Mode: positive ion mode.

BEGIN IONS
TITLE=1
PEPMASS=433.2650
84.045 14 C4H6NO+
86.096 88 C5H12N+
110.071 34 C5H8N3+
115.086 12 C5H11N2O+
120.080 39
129.102 17 C6H13N2O+
136.076 18
142.122 14 C8H16NO+
143.118 9 C7H15N2O+
145.059 14 C5H9N2O3+
155.081 9 C7H11N2O2+
173.128 18 C8H17N2O2+
177.087 17 C6H13N2O4+
183.113 11 C9H15N2O2+
185.166 16
187.144 100 C9H19N2O2+
197.128 30 C10H17N2O2+
198.128 15 C14H16N+
200.137 10 C9H18N3O2+
207.113 67
213.086 10 C9H13N2O4+
215.138 28 C10H19N2O3+
219.133 16 C9H19N2O4+
226.117 19 C10H16N3O3+
235.109 18 C15H13N3+•
320.126 10
407.154 11
431.260 13
END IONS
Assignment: Ion C19H37N4O7+, likely [M+H]+ of C19H36N4O7; structure open. RT = 2.6 min

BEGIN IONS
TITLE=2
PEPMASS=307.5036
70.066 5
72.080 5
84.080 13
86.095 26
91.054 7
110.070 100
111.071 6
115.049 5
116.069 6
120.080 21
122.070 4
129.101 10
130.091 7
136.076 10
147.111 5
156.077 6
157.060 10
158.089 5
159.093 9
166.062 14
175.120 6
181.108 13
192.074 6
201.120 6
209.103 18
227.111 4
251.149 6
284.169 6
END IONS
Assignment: Low-mass fragments fit 91.054 C7H7+. No formula scored well. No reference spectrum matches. RT = 2.8 min

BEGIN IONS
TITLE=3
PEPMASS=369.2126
70.066 9 C4H8N+
84.044 13 C4H6NO+
84.081 17 C5H10N+
86.096 52 C5H12N+
110.070 63 C5H8N3+
115.051 10
116.070 10 C5H10NO2+
120.080 89
129.102 34 C6H13N2O+
130.085 33 C6H12NO2+
136.075 100 C8H10NO+
143.117 24 C7H15N2O+
147.111 36
158.092 11 C6H12N3O2+
173.092 10
173.129 32
175.117 30
181.058 9
186.086 9 C7H12N3O3+
190.064 9 C14H8N+
204.133 32 C8H18N3O3+
224.116 13 C14H14N3+
227.117 9 C14H15N2O+
235.078 10
251.149 15 C12H19N4O2+
252.109 9
303.209 12
367.198 12
END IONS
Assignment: Best ion formula, uncertain: C17H29N4O5+. RT = 3.1 min

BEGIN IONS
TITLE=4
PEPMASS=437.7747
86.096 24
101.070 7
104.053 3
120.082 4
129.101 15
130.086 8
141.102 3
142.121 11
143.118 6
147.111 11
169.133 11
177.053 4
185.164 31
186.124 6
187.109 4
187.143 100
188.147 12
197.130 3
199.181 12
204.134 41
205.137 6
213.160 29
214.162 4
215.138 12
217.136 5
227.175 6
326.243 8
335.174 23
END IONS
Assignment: Low-mass fragments fit 169.133 C9H17N2O+, 147.111 C6H15N2O2+, 143.118 C7H15N2O+, 130.086 C6H12NO2+, 101.070 C4H9N2O+, 86.096 C5H12N+. No formula scored well. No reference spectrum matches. RT = 3.8 min

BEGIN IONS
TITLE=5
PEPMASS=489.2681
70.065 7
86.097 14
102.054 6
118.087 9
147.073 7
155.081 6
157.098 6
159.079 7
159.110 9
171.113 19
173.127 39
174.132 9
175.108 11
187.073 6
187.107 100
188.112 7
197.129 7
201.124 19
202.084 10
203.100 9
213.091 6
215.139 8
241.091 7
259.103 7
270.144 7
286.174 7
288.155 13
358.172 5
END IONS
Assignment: Low-mass fragments fit 155.081 C7H11N2O2+, 102.054 C4H8NO2+, 70.065 C4H8N+. No formula scored well. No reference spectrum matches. RT = 1.7 min

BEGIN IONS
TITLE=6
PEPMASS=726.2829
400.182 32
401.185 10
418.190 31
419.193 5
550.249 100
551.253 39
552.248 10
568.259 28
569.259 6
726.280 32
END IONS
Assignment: Neutral losses: C6H8O6 to 550.249. Candidate ion formulas, none certain: C40H44N3O8S+ (score 0.10, explains 100%). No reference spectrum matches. RT = 5.3 min

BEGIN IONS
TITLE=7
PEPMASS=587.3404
70.066 18 C4H8N+
157.096 19 C7H13N2O2+
167.032 20 C8H7O4+
169.133 58 C9H17N2O+
183.148 21 C10H19N2O+
185.091 35 C8H13N2O3+
185.128 27 C9H17N2O2+
185.164 25 C10H21N2O+
187.109 17 C11H13N3+•
197.042 18 C7H7N3O4+•
197.128 87 C10H17N2O2+
200.138 21 C9H18N3O2+
201.124 22
215.137 21
217.117 24 C9H17N2O4+
230.112 22 C9H16N3O4+
258.108 22 C12H18O6+•
274.091 62
284.161 27
292.104 22
312.191 27
316.187 100
357.180 35
359.157 23 C16H25NO8+•
385.208 17 C19H31NO7+•
403.220 54 C19H33NO8+•
528.303 26
587.338 23 C26H47N6O9+ (precursor)
END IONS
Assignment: Ion C26H47N6O9+, likely [M+H]+ of C26H46N6O9; structure open. This scan alone may not settle the call. RT = 2.8 min

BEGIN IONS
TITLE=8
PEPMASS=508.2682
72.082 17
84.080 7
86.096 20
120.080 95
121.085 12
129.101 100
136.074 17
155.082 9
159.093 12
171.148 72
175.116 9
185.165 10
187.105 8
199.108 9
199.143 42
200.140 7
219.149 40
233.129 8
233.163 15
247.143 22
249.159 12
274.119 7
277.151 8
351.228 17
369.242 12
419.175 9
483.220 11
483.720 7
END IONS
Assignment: Low-mass fragments fit 171.148 C9H19N2O+, 86.096 C5H12N+, 84.080 C5H10N+. No formula scored well. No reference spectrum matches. RT = 3.8 min

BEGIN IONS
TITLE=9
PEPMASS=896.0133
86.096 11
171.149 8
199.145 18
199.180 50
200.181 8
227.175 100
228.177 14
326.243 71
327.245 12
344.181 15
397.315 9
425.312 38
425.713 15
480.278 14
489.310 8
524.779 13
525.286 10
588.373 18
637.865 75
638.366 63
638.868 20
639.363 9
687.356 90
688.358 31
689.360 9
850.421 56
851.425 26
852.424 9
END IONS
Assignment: Low-mass fragments fit 171.149 C9H19N2O+, 86.096 C5H12N+. No formula scored well. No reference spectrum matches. RT = 4.0 min

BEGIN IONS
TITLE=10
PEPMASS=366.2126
72.081 5 C4H10N+
95.061 6
104.051 5
110.070 100 C5H8N3+
111.074 6
113.070 5 C5H9N2O+
116.071 5 C5H10NO2+
120.079 10
136.075 18 C8H10NO+
138.066 6 C6H8N3O+
153.064 6 C7H9N2O2+
154.052 5
158.089 8
159.058 9
166.063 5
169.133 10 C9H17N2O+
171.075 18 C7H11N2O3+
178.135 52 C12H18O+•
179.135 6
199.071 6
206.131 7
217.136 8
219.079 21 C14H9N3+•
223.156 69 C13H21NO2+•
224.158 5
229.158 5
251.147 31
297.104 6
END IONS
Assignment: Tentatively CC(C)CC(NC(=O)C(N)Cc1cnc[nH]1)C(=O)N1CCCC1C(=O)O or a related isomer (C17H27N5O4, [M+H]+). RT = 1.5 min.
Candidates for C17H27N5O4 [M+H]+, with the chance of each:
CC(C)CC(NC(=O)C(N)Cc1cnc[nH]1)C(=O)N1CCCC1C(=O)O, p=0.25
CCC(C)C(NC(=O)C(N)Cc1cnc[nH]1)C(=O)N1CCCC1C(=O)O, p=0.16
other, p=0.59

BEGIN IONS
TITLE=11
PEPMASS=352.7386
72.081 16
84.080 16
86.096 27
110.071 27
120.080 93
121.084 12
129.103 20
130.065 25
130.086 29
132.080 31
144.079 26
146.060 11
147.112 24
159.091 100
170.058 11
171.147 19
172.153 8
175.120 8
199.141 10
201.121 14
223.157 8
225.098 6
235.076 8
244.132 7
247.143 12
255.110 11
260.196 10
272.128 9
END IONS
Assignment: Low-mass fragments fit 147.112 C6H15N2O2+, 132.080 C9H10N+, 130.086 C6H12NO2+, 130.065 C9H8N+, 110.071 C5H8N3+, 86.096 C5H12N+, 84.080 C5H10N+, 72.081 C4H10N+. No formula scored well. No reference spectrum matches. RT = 3.5 min

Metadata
Source: Mus musculus
MS platform: impact
Study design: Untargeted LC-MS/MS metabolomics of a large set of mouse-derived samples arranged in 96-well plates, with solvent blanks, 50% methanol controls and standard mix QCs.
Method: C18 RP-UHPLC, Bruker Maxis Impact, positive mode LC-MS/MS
Keywords: GNPS, Metabolomics, mus musculus
Accession: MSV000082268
